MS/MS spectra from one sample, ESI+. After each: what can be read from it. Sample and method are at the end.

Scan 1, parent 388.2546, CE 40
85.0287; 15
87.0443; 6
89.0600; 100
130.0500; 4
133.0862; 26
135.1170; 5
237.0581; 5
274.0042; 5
[M+NH4]+ of C16H34O9, probably Octaethylene glycol, OCCOCCOCCOCCOCCOCCOCCOCCO. Confidence 0.83.
Assigned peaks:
85.0287 C4H5O2+
87.0443 C4H7O2+
89.0600 C4H9O2+
133.0862 C6H13O3+
135.1170 C10H15+
Ranked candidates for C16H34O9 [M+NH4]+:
0.83 Octaethylene glycol, OCCOCCOCCOCCOCCOCCOCCOCCO
0.17 other

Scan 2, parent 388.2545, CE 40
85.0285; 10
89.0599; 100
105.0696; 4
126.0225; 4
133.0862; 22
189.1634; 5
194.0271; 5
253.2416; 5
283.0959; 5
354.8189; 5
[M+NH4]+ of C16H34O9, probably Octaethylene glycol, OCCOCCOCCOCCOCCOCCOCCOCCO. Confidence 0.83.
Assigned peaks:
85.0285 C4H5O2+
89.0599 C4H9O2+
105.0696 C8H9+
133.0862 C6H13O3+
189.1634 C14H21+
Ranked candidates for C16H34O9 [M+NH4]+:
0.83 Octaethylene glycol, OCCOCCOCCOCCOCCOCCOCCOCCO
0.17 other

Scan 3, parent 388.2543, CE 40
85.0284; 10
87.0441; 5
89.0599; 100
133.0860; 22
[M+NH4]+ of C16H34O9, probably Octaethylene glycol, OCCOCCOCCOCCOCCOCCOCCOCCO. Confidence 0.88.
Assigned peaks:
85.0284 C4H5O2+
87.0441 C4H7O2+
89.0599 C4H9O2+
133.0860 C6H13O3+
Ranked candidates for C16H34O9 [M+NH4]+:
0.88 Octaethylene glycol, OCCOCCOCCOCCOCCOCCOCCOCCO
0.12 other

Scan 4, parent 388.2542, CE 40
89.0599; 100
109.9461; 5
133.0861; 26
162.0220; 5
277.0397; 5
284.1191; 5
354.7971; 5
[M+NH4]+ of C16H34O9, probably Octaethylene glycol, OCCOCCOCCOCCOCCOCCOCCOCCO. Confidence 0.83.
Assigned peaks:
89.0599 C4H9O2+
133.0861 C6H13O3+
Ranked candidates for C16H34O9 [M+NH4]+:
0.83 Octaethylene glycol, OCCOCCOCCOCCOCCOCCOCCOCCO
0.17 other

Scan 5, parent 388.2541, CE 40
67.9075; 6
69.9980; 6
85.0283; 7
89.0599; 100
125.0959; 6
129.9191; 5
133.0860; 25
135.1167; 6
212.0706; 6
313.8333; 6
[M+NH4]+ of C16H34O9, probably Octaethylene glycol, OCCOCCOCCOCCOCCOCCOCCOCCO. Confidence 0.83.
Assigned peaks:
85.0283 C4H5O2+
89.0599 C4H9O2+
125.0959 C8H13O+
133.0860 C6H13O3+
135.1167 C10H15+
Ranked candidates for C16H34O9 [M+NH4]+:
0.83 Octaethylene glycol, OCCOCCOCCOCCOCCOCCOCCOCCO
0.17 other

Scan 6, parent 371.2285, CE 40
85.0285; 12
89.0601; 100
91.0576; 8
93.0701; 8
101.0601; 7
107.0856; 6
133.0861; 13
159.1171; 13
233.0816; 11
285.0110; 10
[M+H]+ of C16H34O9, probably Octaethylene glycol, OCCOCCOCCOCCOCCOCCOCCOCCO. Class: Organooxygen compounds. A better scan would help confirm this. Confidence 0.75.
Assigned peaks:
85.0285 C4H5O2+
89.0601 C4H9O2+
93.0701 C7H9+
101.0601 C5H9O2+
107.0856 C8H11+
133.0861 C6H13O3+
159.1171 C12H15+
Ranked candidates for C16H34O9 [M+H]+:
0.75 Octaethylene glycol, OCCOCCOCCOCCOCCOCCOCCOCCO
0.25 other

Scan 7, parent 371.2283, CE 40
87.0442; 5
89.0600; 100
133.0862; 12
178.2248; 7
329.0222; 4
[M+H]+ of C16H34O9, probably Octaethylene glycol, OCCOCCOCCOCCOCCOCCOCCOCCO. Confidence 0.76.
Assigned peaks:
87.0442 C4H7O2+
89.0600 C4H9O2+
133.0862 C6H13O3+
Ranked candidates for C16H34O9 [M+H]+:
0.76 Octaethylene glycol, OCCOCCOCCOCCOCCOCCOCCOCCO
0.24 other

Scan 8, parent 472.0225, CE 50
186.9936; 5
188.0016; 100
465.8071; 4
C16H14F3N3NaO5S2+; most likely C16H14F3N3O5S2 as [M+Na]+. No structure assigned. Class: Benzimidazoles. A better scan would help confirm this. Confidence 0.80.
Assigned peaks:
188.0016 C6H6NO4S+
Ranked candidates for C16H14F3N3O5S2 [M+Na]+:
0.35 Cc1c(OCC(F)(F)F)ccnc1CSc1nc2c(OS(=O)(=O)O)cccc2[nH]1
0.12 Cc1c(OCC(F)(F)F)ccnc1CSc1nc2ccc(OS(=O)(=O)O)cc2[nH]1
0.53 other

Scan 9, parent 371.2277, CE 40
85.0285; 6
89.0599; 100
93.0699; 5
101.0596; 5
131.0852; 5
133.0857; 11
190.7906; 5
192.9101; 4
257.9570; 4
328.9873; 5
[M+H]+ of C16H34O9, probably Octaethylene glycol, OCCOCCOCCOCCOCCOCCOCCOCCO. Class: Organooxygen compounds. Confidence 0.77.
Assigned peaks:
85.0285 C4H5O2+
89.0599 C4H9O2+
93.0699 C7H9+
101.0596 C5H9O2+
131.0852 C10H11+
133.0857 C6H13O3+
Ranked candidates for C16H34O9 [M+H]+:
0.77 Octaethylene glycol, OCCOCCOCCOCCOCCOCCOCCOCCO
0.23 other

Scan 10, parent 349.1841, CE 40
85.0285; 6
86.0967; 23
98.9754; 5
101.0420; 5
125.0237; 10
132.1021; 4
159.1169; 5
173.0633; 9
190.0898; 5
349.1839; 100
By mass alone: 159.1169 C12H15+, 132.1021 C6H14NO2+, 125.0237 C6H5O3+, 86.0967 C5H12N+, 85.0285 C4H5O2+. Often a marker: 86.0967 (leucine or isoleucine immonium); isomers are possible. No confident formula. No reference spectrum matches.

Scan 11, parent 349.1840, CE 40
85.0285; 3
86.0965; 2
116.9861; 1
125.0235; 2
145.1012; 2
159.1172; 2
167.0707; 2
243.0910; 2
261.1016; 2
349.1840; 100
By mass alone: 167.0707 C9H11O3+, 159.1172 C12H15+, 145.1012 C11H13+, 125.0235 C6H5O3+, 86.0965 C5H12N+, 85.0285 C4H5O2+. Often a marker: 86.0965 (leucine or isoleucine immonium); isomers are possible. No confident formula. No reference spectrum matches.

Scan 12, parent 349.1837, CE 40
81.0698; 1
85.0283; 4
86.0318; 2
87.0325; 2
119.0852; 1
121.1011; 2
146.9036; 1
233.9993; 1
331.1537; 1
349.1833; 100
The ion is C14H30NaO8+. Another ion of the same compound would help confirm this.

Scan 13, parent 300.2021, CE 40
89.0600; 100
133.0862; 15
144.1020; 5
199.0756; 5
[M+NH4]+ of C12H26O7, probably Hexaethylene glycol, OCCOCCOCCOCCOCCOCCO. Confidence 0.86.
Assigned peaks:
89.0600 C4H9O2+
133.0862 C6H13O3+
Ranked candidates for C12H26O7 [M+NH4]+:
0.86 Hexaethylene glycol, OCCOCCOCCOCCOCCOCCO
0.14 other

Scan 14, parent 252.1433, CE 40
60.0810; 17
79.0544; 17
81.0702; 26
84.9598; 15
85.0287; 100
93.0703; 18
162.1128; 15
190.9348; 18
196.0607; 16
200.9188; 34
By mass alone: 162.1128 C7H16NO3+, 93.0703 C7H9+, 81.0702 C6H9+, 79.0544 C6H7+, 60.0810 C3H10N+. No confident formula. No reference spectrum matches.

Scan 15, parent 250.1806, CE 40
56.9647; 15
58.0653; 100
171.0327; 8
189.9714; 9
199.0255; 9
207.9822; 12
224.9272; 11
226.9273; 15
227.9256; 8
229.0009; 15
C15H24NO2+; most likely C15H23NO2 as [M+H]+. No structure assigned. Confidence 0.76.
Assigned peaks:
58.0653 C3H8N+
Ranked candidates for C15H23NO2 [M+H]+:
0.32 N,O-Desmethyltramadol, CN(C)CC1CCCCC1(O)c1cccc(O)c1
0.68 other

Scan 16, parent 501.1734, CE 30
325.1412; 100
Tentative composition C24H30NaO10+. Confidence 0.74.
Assigned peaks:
325.1412 C18H22NaO4+

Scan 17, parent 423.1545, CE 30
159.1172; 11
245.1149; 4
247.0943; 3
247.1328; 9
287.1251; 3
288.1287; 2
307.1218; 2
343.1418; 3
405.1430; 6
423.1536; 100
Neutral losses: H2O to 405.1430. By mass alone: 159.1172 C12H15+. No confident formula. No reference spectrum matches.

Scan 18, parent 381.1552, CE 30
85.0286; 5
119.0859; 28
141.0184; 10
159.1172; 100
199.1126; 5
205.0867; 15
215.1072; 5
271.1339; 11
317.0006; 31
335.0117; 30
Tentative composition C19H25O8+. Confidence 0.66.
Assigned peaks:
85.0286 C4H5O2+
119.0859 C9H11+
141.0184 C6H5O4+
159.1172 C12H15+
199.1126 C14H15O+
205.0867 C12H13O3+
215.1072 C14H15O2+
271.1339 C17H19O3+

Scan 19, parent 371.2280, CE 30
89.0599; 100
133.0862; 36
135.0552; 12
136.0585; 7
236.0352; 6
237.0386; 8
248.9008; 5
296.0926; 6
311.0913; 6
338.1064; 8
Tentative composition C16H35O9+. Confidence 0.78.
Assigned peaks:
89.0599 C4H9O2+
133.0862 C6H13O3+

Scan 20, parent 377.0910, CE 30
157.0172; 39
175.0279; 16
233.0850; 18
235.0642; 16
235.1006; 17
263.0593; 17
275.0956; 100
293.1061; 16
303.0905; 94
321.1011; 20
Reads as calcium adduct ion (CaC17H21O7+). Confidence 0.79.

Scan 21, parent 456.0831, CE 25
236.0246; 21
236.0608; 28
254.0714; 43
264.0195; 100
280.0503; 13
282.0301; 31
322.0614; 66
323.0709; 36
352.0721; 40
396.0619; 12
Neutral losses: C2H4O2 to 396.0619, C6H8O6 to 280.0503. No confident formula. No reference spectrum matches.

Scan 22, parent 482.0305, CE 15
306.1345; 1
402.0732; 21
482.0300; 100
C16H15F3N3O7S2+; most likely C16H14F3N3O7S2 as [M+H]+. No structure assigned. A better scan would help confirm this. Confidence 0.92.
Assigned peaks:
402.0732 C16H15F3N3O4S+ loss of SO3
482.0300 precursor
Ranked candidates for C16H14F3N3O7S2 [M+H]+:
0.08 Cc1c(OCC(F)(F)F)ccnc1CS(=O)(=O)c1nc2ccc(OS(=O)(=O)O)cc2[nH]1 (in silico)
0.03 Cc1c(OCC(F)(F)F)ccnc1CS(=O)(=O)c1nc2c(OS(=O)(=O)O)cccc2[nH]1 (in silico)
0.89 other

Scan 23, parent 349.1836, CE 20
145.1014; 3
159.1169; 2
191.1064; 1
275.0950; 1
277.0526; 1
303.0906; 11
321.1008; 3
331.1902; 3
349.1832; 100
Tentative composition C14H30NaO8+. Another ion of the same compound would help confirm this.

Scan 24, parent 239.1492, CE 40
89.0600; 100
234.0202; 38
Tentatively pentaethylene glycol, OCCOCCOCCOCCOCCO (C10H22O6, [M+H]+). Confidence 0.54.
Assigned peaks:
89.0600 C4H9O2+
Ranked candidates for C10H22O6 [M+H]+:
0.54 pentaethylene glycol, OCCOCCOCCOCCOCCO
0.46 other

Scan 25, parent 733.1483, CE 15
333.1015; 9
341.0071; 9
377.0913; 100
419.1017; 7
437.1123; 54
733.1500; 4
Tentative formulas, best first: C30H29N4O18+ 0.21; C24H38NaO22S+ 0.09. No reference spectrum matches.

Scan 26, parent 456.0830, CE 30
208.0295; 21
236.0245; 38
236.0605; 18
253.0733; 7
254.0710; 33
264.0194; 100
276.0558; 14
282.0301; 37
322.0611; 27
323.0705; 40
No confident formula. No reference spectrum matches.

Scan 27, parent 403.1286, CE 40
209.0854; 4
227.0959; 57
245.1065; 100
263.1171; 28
Neutral losses: C6H8O6 to 227.0959. Tentative formulas, best first: C14H29O9P2+ 0.56; C15H23N4O7S+ 0.37. The first would be C14H28O9P2 as [M+H]+. Under C14H29O9P2+: peaks explained: 263.1171 C8H25O5P2+, 245.1065 C8H23O4P2+, 227.0959 C8H21O3P2+. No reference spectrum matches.

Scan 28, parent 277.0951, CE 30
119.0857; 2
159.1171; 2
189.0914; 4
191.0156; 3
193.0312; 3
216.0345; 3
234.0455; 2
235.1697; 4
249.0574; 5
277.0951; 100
By mass alone: 119.0857 C9H11+. No confident formula. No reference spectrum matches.

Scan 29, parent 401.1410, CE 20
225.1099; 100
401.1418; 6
Tentative composition C16H26NaO10+. A better scan would help confirm this. Confidence 0.82.
Assigned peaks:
225.1099 C10H18NaO4+
401.1418 precursor

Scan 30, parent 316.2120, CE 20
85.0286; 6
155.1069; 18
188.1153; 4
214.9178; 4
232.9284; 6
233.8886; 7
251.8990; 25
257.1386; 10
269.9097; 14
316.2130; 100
Tentative composition C16H30NO5+.

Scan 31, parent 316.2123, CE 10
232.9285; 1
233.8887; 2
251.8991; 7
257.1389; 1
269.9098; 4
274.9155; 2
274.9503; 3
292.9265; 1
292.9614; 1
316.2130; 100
The ion is C16H30NO5+. A better scan would help confirm this.

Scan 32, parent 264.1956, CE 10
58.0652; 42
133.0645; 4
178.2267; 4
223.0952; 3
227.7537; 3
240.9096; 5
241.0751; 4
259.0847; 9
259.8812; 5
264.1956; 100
[M+H]+ of C16H25NO2; a weak lead is Tramadol, COc1cccc(C2(O)CCCCC2CN(C)C)c1 or something close to it. A better scan would help confirm this. Confidence 0.57.
Assigned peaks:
58.0652 C3H8N+
133.0645 C9H9O+
264.1956 precursor
Ranked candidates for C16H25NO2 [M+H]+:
0.27 Tramadol, COc1cccc(C2(O)CCCCC2CN(C)C)c1
0.09 Desvenlafaxine, CN(C)CC(c1ccc(O)cc1)C1(O)CCCCC1
0.03 CC1CCCC(CN(C)C)C1(O)c1cccc(O)c1
0.61 other

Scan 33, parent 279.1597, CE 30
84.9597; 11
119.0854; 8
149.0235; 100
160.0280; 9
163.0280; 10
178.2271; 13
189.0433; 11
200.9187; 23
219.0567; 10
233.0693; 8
C16H23O4+; most likely C16H22O4 as [M+H]+. No structure assigned. Confidence 0.76.
Assigned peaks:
119.0854 C9H11+
149.0235 C8H5O3+

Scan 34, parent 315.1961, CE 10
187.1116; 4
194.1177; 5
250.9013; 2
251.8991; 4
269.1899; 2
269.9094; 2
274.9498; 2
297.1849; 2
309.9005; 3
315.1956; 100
Tentative composition C20H27O3+.

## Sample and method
Source given for the study: Homo sapiens
Project: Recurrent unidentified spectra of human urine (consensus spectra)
